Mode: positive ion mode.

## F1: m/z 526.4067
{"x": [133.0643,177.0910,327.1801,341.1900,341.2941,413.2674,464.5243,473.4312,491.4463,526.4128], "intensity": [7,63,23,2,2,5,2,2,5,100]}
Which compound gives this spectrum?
Ranked ion formulas (unconfirmed): C30H56NO6+ (47% of fragment height). Elutes at 252 s.

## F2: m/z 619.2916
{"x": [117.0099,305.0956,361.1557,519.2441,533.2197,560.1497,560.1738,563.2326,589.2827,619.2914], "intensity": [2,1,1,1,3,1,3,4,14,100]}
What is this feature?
Neutral losses: CH2O to 589.2827, C4H8 to 563.2326. Elutes at 255 s.

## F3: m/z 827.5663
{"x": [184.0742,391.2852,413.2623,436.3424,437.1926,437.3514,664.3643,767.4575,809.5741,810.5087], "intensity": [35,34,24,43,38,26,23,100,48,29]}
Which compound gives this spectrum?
Unknown. Elutes at 257 s.

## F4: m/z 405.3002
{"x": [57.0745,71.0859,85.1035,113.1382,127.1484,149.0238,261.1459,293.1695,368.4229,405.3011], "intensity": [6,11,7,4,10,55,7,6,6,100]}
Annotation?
Likely formula C25H40O4 ([M+H]+, ion C25H41O4+). Class: Benzene and substituted derivatives. A better scan would help confirm this. Confidence 0.90. Elutes at 258 s.
Candidates for C25H40O4 [M+H]+, with the chance of each: CC(C)CCCCCCOC(=O)c1ccccc1C(=O)OCCCCCC(C)C 0.12; 2-O-nonyl 1-O-octyl benzene-1,2-dicarboxylate, CCCCCCCCCOC(=O)c1ccccc1C(=O)OCCCCCCCC 0.05; 2-O-nonan-2-yl 1-O-octyl benzene-1,2-dicarboxylate, CCCCCCCCOC(=O)c1ccccc1C(=O)OC(C)CCCCCCC 0.04; 2-O-(6-methylheptyl) 1-O-nonyl benzene-1,2-dicarboxylate, CCCCCCCCCOC(=O)c1ccccc1C(=O)OCCCCCC(C)C 0.04; none of these 0.75

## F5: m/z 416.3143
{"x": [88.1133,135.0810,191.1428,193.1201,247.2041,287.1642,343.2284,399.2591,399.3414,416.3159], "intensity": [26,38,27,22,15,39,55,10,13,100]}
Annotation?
Ion formula C26H42NO3+; adduct and structure open. A better scan would help confirm this. Confidence 0.93. Elutes at 258 s.

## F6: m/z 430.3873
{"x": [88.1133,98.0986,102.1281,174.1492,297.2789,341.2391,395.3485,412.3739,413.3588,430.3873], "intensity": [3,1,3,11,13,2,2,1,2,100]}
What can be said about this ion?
Ion formula probably C25H52NO4+. A better scan would help confirm this. Confidence 0.77. Elutes at 258 s.

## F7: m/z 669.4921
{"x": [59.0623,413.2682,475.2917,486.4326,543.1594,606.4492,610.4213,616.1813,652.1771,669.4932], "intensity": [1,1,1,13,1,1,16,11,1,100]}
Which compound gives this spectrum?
Main product ions: 610.4213 C32H62NNaO6P+, 486.4326 C32H56NO2+. Tentatively the lipid SM 30:1;O2 (C35H71N2O6P, [M+Na]+). Confidence 0.50. Elutes at 259 s.

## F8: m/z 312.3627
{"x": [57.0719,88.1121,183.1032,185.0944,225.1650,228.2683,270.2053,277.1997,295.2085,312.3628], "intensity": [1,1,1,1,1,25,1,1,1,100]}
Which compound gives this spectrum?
Ion formula probably C21H46N+. Class: Organonitrogen compounds. Confidence 0.76. Elutes at 263 s.

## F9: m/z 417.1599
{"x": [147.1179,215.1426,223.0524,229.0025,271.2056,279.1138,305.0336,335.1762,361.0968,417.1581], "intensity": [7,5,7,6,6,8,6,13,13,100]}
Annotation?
Peaks explained: 361.0968 C15H23O6P2+, 335.1762 C19H28O3P+. Tentatively CC(C)(C)c1ccc(OP2OCC3(COP(O)OC3)CO2)c(C(C)(C)C)c1 (C19H30O6P2, [M+H]+). Class: Benzene and substituted derivatives. Confidence 0.60. Elutes at 273 s.
Candidates for C19H30O6P2 [M+H]+, with the chance of each: CC(C)(C)c1ccc(OP2OCC3(COP(O)OC3)CO2)c(C(C)(C)C)c1 0.60; none of these 0.40

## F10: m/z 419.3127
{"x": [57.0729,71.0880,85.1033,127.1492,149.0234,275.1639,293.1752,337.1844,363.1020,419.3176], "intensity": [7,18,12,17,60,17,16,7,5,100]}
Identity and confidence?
Likely formula C26H42O4 ([M+H]+, ion C26H43O4+). Class: Benzene and substituted derivatives. A better scan would help confirm this. Confidence 0.85. Elutes at 275 s.
Candidates for C26H42O4 [M+H]+, with the chance of each: Bis(3,5,5-trimethylhexyl) phthalate, CC(CCOC(=O)c1ccccc1C(=O)OCCC(C)CC(C)(C)C)CC(C)(C)C 0.09; bis(4,5-dimethylheptyl) benzene-1,2-dicarboxylate, CCC(C)C(C)CCCOC(=O)c1ccccc1C(=O)OCCCC(C)C(C)CC 0.04; bis(4,6-dimethylheptyl) benzene-1,2-dicarboxylate, CC(C)CC(C)CCCOC(=O)c1ccccc1C(=O)OCCCC(C)CC(C)C 0.03; bis(4,5,5-trimethylhexyl) benzene-1,2-dicarboxylate, CC(CCCOC(=O)c1ccccc1C(=O)OCCCC(C)C(C)(C)C)C(C)(C)C 0.03; none of these 0.81

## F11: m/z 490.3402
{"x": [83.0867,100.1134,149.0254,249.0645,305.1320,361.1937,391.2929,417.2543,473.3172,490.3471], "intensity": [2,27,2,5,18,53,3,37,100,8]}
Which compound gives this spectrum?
Fragment formulas: 473.3172 C29H46O3P+, 417.2543 C25H38O3P+, 361.1937 C21H30O3P+, 305.1320 C17H22O3P+. Ion formula probably C29H49NO3P+. Confidence 0.64. Elutes at 276 s.
Candidates for C29H45O3P [M+NH4]+, with the chance of each: bis(2,4-ditert-butylphenyl) methyl phosphite, COP(Oc1ccc(C(C)(C)C)cc1C(C)(C)C)Oc1ccc(C(C)(C)C)cc1C(C)(C)C 0.30; CC(C)(C)c1ccc(OP(C)(=O)Oc2ccc(C(C)(C)C)cc2C(C)(C)C)c(C(C)(C)C)c1 0.11; none of these 0.59

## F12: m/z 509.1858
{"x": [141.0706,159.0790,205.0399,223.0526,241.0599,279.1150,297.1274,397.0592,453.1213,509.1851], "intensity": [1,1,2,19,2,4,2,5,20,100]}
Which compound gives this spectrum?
Likely metal adduct ion. Confidence 0.66. Elutes at 280 s.

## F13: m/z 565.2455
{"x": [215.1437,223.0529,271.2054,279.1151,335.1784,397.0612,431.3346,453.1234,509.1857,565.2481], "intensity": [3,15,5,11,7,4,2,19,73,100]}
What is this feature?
Fragments: 509.1857 C25H35O7P2+, 453.1234 C21H27O7P2+, 223.0529 C11H12O3P+. Ion formula probably C29H43O7P2+. Confidence 0.58. Elutes at 281 s.

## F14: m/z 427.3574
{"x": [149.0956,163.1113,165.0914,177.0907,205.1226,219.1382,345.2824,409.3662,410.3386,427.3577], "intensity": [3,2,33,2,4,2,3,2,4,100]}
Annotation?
Fragment formulas: 205.1226 C13H17O2+, 165.0914 C10H13O2+, 149.0956 C10H13O+. Ion formula probably C29H47O2+. Confidence 0.81. Elutes at 292 s.
Candidates for C29H46O2 [M+H]+, with the chance of each: CC(C)=CCCC(C)=CCCC(C)CCCC1(C)CCc2c(C)c(O)c(C)c(C)c2O1 0.47; C=CC(C(C)CCC=C(C)CCCC(C)C)C1(C)CCc2c(C)c(O)c(C)c(C)c2O1 0.04; none of these 0.49

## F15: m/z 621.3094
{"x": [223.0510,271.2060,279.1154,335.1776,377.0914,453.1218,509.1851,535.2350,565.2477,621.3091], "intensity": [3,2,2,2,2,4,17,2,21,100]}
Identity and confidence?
Fragment formulas: 565.2477 C29H43O7P2+, 509.1851 C25H35O7P2+. Likely formula C33H50O7P2 ([M+H]+, ion C33H51O7P2+). Class: Benzene and substituted derivatives. Confidence 0.89. Elutes at 293 s.
Candidates for C33H50O7P2 [M+H]+, with the chance of each: CC(C)(C)c1ccc(OP2OCC3(CO2)COP(=O)(Oc2ccc(C(C)(C)C)cc2C(C)(C)C)OC3)c(C(C)(C)C)c1 0.30; CC(C)(C)c1ccc(OP2(=O)OCC3(CO2)COP(=O)(c2ccc(C(C)(C)C)cc2C(C)(C)C)OC3)c(C(C)(C)C)c1 (in silico) 0.04; none of these 0.66

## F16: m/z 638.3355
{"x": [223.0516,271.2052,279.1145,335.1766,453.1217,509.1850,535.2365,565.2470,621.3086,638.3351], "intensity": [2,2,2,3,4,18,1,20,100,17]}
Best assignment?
Fragments: 621.3086 C33H51O7P2+, 565.2470 C29H43O7P2+, 509.1850 C25H35O7P2+. Ion formula probably C33H54NO7P2+. Confidence 0.59. Elutes at 294 s.
Candidates for C33H50O7P2 [M+NH4]+, with the chance of each: CC(C)(C)c1ccc(OP2OCC3(CO2)COP(=O)(Oc2ccc(C(C)(C)C)cc2C(C)(C)C)OC3)c(C(C)(C)C)c1 0.39; none of these 0.61

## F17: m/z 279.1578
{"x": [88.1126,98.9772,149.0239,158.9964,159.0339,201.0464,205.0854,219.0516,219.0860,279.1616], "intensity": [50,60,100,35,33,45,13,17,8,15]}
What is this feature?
Ion formula probably C16H23O4+. May be an in-source fragment. Much of the strong signal is not assigned to this ion. Elutes at 296 s.

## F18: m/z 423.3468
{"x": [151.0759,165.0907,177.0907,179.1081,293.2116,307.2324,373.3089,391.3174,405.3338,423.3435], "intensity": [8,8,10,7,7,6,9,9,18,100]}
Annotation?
Unknown. Elutes at 296 s.

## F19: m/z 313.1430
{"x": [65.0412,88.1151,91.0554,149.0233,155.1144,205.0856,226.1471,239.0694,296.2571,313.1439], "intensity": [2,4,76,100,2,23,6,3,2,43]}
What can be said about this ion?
Assigned ions: 205.0856 C12H13O3+, 149.0233 C8H5O3+, 91.0554 C7H7+. Likely Benzyl butyl phthalate, CCCCOC(=O)c1ccccc1C(=O)OCc1ccccc1 or a close isomer (C19H20O4, [M+H]+). Class: Benzene and substituted derivatives. Confidence 0.81. Elutes at 298 s.
Candidates for C19H20O4 [M+H]+, with the chance of each: Benzyl butyl phthalate, CCCCOC(=O)c1ccccc1C(=O)OCc1ccccc1 0.45; none of these 0.55

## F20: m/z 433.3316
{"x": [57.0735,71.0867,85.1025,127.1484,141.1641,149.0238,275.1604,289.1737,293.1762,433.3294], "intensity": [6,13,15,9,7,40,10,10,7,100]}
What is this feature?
Likely formula C27H44O4 ([M+H]+, ion C27H45O4+). Class: Benzene and substituted derivatives. A better scan would help confirm this. Confidence 0.90. Elutes at 299 s.

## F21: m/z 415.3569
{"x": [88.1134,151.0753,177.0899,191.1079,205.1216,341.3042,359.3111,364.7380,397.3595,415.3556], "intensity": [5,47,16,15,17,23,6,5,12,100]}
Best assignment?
Ion formula probably C28H47O2+. A better scan would help confirm this. Confidence 0.87. Elutes at 301 s.
Candidates for C28H46O2 [M+H]+, with the chance of each: CC(C)=CCCC(C)CCCC(C)CCCC1(C)CCc2cc(O)c(C)c(C)c2O1 0.12; CC(C)=CCCC(C)CCCC(C)CCCC1(C)CCc2c(C)c(O)cc(C)c2O1 0.06; none of these 0.82

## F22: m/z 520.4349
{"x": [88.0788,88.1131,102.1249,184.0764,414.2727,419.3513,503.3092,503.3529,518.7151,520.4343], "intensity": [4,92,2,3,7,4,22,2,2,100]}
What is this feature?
Ranked ion formulas (unconfirmed): C32H58NO4+ (52% of fragment height). Small ions: 88.1131 C5H14N+. Elutes at 301 s.

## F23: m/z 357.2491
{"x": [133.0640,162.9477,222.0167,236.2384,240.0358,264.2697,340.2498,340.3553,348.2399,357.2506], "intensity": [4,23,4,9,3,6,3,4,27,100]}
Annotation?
Not annotated. Elutes at 303 s.

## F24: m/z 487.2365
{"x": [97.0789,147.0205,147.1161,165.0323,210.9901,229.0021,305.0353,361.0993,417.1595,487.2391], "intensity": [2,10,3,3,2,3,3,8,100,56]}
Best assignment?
Fragments: 417.1595 C19H31O6P2+, 361.0993 C15H23O6P2+, 147.0205 C5H8O3P+. Likely formula C24H40O6P2 ([M+H]+, ion C24H41O6P2+). Confidence 0.78. Elutes at 307 s.
Candidates for C24H40O6P2 [M+H]+, with the chance of each: CC(C)(C)COP1OCC2(CO1)COP(Oc1ccc(C(C)(C)C)cc1C(C)(C)C)OC2 (in silico) 0.20; none of these 0.80

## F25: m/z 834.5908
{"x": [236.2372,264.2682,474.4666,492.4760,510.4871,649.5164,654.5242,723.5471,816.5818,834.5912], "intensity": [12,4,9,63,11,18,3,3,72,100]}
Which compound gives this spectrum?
Main product ions: 816.5818 C44H82NO12+, 492.4760 C32H62NO2+, 236.2372 C16H30N+. Tentatively the lipid Hex2Cer 32:1;O2 (C44H83NO13, [M+H]+). Confidence 0.57. Elutes at 311 s.

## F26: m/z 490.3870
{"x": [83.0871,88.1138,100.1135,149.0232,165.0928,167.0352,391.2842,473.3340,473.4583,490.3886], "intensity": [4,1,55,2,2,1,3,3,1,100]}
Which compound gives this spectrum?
Ion formula probably C30H52NO4+. A better scan would help confirm this. Elutes at 312 s.

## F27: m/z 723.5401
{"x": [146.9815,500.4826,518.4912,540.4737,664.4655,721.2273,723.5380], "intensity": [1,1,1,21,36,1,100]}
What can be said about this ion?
Tentatively the lipid SM 34:2;O2 (C39H77N2O6P, [M+Na]+). Confidence 0.55. Elutes at 312 s.

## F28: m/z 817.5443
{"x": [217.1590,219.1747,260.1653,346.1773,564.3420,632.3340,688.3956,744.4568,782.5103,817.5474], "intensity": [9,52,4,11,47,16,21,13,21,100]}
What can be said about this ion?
Assigned ions: 564.3420 C33H46N3O5+, 219.1747 C15H23O+. Likely formula C48H69N3O7 ([M+NH4]+, ion C48H73N4O7+). Class: Benzene and substituted derivatives. Confidence 0.74. Elutes at 318 s.
Candidates for C48H69N3O7 [M+NH4]+, with the chance of each: CC(C)(C)c1cc(Cn2c(=O)n(Cc3cc(C(C)(C)C)c(O)c(C(C)(C)C)c3)c(=O)n(C(O)c3cc(C(C)(C)C)c(O)c(C(C)(C)C)c3)c2=O)cc(C(C)(C)C)c1O (in silico) 0.12; CC(C)(C)c1cc(Cn2c(=O)n(Cc3cc(C(C)(C)C)c(O)c(C(C)(C)C)c3)c(=O)n(Cc3cc(C(C)(C)C)c(O)c(C(C)(C)CO)c3)c2=O)cc(C(C)(C)C)c1O (in silico) 0.04; none of these 0.84

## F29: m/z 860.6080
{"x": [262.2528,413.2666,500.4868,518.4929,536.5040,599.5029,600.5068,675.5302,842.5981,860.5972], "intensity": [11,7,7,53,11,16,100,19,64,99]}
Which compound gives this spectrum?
Fragment formulas: 842.5981 C46H84NO12+, 518.4929 C34H64NO2+. Ion formula C46H86NO13+; adduct and structure open. Class: Sphingolipids. Confidence 0.98. Elutes at 321 s.

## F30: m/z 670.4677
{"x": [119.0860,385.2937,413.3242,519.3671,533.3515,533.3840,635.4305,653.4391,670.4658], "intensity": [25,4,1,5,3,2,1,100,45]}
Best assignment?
Likely formula C40H60O7 ([M+NH4]+, ion C40H64NO7+). A better scan would help confirm this. Confidence 0.73. Elutes at 322 s.
Candidates for C40H60O7 [M+NH4]+, with the chance of each: CCCCCCCCCCCCCCCCCC(=O)OCC(O)C1OC(c2ccc(C)cc2)OC2COC(c3ccc(C)cc3)OC21 0.27; none of these 0.73

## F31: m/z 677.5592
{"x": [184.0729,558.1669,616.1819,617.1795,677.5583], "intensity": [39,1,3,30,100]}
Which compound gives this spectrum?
Likely the lipid SM 32:0;O2 (C37H77N2O6P, [M+H]+). Confidence 0.86. Elutes at 322 s.

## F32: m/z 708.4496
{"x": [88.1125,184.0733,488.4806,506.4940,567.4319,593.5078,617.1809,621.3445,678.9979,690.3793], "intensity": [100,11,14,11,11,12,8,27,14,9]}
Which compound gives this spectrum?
Neutral losses: C2H8NO4P to 567.4319. Small ions: 88.1125 C5H14N+. Elutes at 322 s.

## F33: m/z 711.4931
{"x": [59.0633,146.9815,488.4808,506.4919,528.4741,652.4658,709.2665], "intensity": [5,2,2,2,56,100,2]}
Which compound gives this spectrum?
Ion formula probably C42H67N2O7+. This ion alone may not settle the call. Elutes at 323 s.

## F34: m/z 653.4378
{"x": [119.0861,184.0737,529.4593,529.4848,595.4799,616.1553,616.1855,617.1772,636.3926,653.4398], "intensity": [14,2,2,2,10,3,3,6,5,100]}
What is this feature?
Ion formula probably C40H61O7+. This ion alone may not settle the call. Elutes at 324 s.

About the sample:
Species: Homo sapiens
Treatment: rest
Clinical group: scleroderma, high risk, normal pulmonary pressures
Material: plasma
Method: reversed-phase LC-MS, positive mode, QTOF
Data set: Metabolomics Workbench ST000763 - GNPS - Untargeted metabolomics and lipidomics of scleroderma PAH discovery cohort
Tags: Metabolomics Workbench, ST000763, MS analysis
